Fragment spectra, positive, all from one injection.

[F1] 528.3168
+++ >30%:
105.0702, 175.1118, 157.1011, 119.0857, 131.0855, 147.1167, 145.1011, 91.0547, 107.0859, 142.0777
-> Best ion formula, uncertain: C27H46NO9+. (p = 0.82). Energy setting: 27.5.
Fragment ions: 91.0547 C7H7+; 105.0702 C8H9+; 107.0859 C8H11+; 119.0857 C9H11+; 131.0855 C10H11+; 142.0777 C11H10+•; 145.1011 C11H13+; 147.1167 C11H15+; 157.1011 C12H13+; 175.1118 C12H15O+

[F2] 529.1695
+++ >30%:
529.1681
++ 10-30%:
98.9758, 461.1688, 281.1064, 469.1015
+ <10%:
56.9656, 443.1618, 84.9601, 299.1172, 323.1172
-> No formula scored well. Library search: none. Energy setting: 27.5.

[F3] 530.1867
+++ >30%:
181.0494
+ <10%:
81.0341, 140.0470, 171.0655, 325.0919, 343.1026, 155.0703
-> Tentatively COc1cc(C(=O)OCC2OC(Oc3cc(O)c(OC)c(OC)c3)C(O)C(O)C2O)cc(OC)c1O or a related isomer (C23H28O13, [M+NH4]+). (p = 0.52). Energy setting: 27.5.
Fragment ions: 81.0341 C5H5O+; 155.0703 C8H11O3+; 171.0655 C8H11O4+; 181.0494 C9H9O4+; 325.0919 C15H17O8+; 343.1026 C15H19O9+

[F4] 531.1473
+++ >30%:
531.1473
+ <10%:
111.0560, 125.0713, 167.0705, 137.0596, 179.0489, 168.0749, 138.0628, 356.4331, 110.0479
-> Low-mass fragments fit 167.0705 C9H11O3+, 125.0713 C6H9N2O+. No formula scored well. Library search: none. Energy setting: 27.5.

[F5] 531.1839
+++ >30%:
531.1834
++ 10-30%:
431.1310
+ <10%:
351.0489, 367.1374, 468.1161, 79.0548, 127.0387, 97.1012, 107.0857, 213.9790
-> Best ion formula, uncertain: C25H32NaO11+. (p = 0.72). Energy setting: 27.5.
Fragment ions: 79.0548 C6H7+; 97.1012 C7H13+; 107.0857 C8H11+; 127.0387 C6H7O3+; 367.1374 C16H24NaO8+; 431.1310 C20H24NaO9+; 531.1834 precursor

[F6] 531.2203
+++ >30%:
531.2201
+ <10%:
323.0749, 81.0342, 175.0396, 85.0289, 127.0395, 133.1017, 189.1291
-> Best ion formula, uncertain: C26H36NaO10+. (p = 0.77). Energy setting: 27.5.
Fragment ions: 81.0342 C5H5O+; 85.0289 C4H5O2+; 127.0395 C6H7O3+; 133.1017 C10H13+; 175.0396 C10H7O3+; 323.0749 C13H16NaO8+; 531.2201 precursor

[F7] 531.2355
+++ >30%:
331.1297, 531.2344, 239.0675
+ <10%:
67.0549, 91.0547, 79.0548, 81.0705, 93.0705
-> Low-mass fragments fit 91.0547 C7H7+, 81.0705 C6H9+, 79.0548 C6H7+. No formula scored well. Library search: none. Energy setting: 27.5.

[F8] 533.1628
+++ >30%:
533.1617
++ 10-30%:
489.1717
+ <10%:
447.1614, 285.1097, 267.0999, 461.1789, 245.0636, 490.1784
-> Likely formula C24H30O12 ([M+Na]+, ion C24H30NaO12+). Energy setting: 27.5.

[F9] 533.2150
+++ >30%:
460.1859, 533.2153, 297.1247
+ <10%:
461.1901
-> Best ion formula, uncertain: C29H34NaO8+. (p = 0.52). Energy setting: 27.5.
Fragment ions: 297.1247 C20H18NaO+; 460.1859 C26H29NaO6+•; 533.2153 precursor

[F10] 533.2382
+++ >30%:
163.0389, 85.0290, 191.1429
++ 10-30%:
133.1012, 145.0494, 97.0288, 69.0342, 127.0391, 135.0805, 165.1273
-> Likely formula C28H36O10 ([M+H]+, ion C28H37O10+). (p = 0.77). Energy setting: 27.5.
Fragment ions: 69.0342 C4H5O+; 85.0290 C4H5O2+; 97.0288 C5H5O2+; 127.0391 C6H7O3+; 133.1012 C10H13+; 135.0805 C9H11O+; 145.0494 C6H9O4+; 163.0389 C9H7O3+; 165.1273 C11H17O+; 191.1429 C13H19O+

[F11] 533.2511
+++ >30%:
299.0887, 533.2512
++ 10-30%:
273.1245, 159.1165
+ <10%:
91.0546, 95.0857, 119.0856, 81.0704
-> Best ion formula, uncertain: C30H38NaO7+. (p = 0.82). Energy setting: 27.5.
Fragment ions: 81.0704 C6H9+; 91.0546 C7H7+; 95.0857 C7H11+; 119.0856 C9H11+; 159.1165 C12H15+; 273.1245 C18H18NaO+; 299.0887 C15H16NaO5+; 533.2512 precursor

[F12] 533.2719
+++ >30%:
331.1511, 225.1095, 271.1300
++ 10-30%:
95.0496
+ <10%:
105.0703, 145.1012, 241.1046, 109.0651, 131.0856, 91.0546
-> Low-mass fragments fit 145.1012 C11H13+, 109.0651 C7H9O+, 105.0703 C8H9+, 95.0496 C6H7O+. Tentative formulas, best first: C27H42NaO9+, score 0.34. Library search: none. Energy setting: 27.5.

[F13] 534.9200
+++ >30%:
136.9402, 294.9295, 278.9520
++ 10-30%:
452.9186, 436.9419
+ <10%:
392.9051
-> Likely inorganic or metal-containing ion. (p = 0.65). Energy setting: 27.5.

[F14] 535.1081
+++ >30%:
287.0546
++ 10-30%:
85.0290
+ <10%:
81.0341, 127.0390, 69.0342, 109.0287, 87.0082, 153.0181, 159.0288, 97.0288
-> [M+H]+ of C24H22O14; probably UNII-Y21Y84KXUM, O=C(O)CC(=O)OCC1OC(Oc2c(-c3ccc(O)cc3)oc3cc(O)cc(O)c3c2=O)C(O)C(O)C1O or a near isomer. Class: Flavonoids. (p = 0.75). Energy setting: 27.5.
Structure candidates for C24H22O14 [M+H]+, most likely first: UNII-Y21Y84KXUM, O=C(O)CC(=O)OCC1OC(Oc2c(-c3ccc(O)cc3)oc3cc(O)cc(O)c3c2=O)C(O)C(O)C1O: 75%; something else: 25%
Fragment ions: 69.0342 C4H5O+; 81.0341 C5H5O+; 85.0290 C4H5O2+; 87.0082 C3H3O3+; 97.0288 C5H5O2+; 109.0287 C6H5O2+; 127.0390 C6H7O3+; 153.0181 C7H5O4+; 159.0288 C6H7O5+; 287.0546 C15H11O6+

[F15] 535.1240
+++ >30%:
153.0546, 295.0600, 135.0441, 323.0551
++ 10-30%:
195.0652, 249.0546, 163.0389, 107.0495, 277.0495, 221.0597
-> Likely formula C28H22O11 ([M+H]+, ion C28H23O11+). (p = 0.80). Energy setting: 27.5.
Structure candidates for C28H24O12 [M+H-H2O]+, most likely first: Monomethyl lithospermate, COC(=O)C1c2c(C=CC(=O)OC(Cc3ccc(O)c(O)c3)C(=O)O)ccc(O)c2OC1c1ccc(O)c(O)c1: 10%; something else: 90%
Fragment ions: 107.0495 C7H7O+; 135.0441 C8H7O2+; 153.0546 C8H9O3+; 163.0389 C9H7O3+; 195.0652 C10H11O4+; 221.0597 C15H9O2+; 249.0546 C16H9O3+; 277.0495 C17H9O4+; 295.0600 C17H11O5+; 323.0551 C18H11O6+
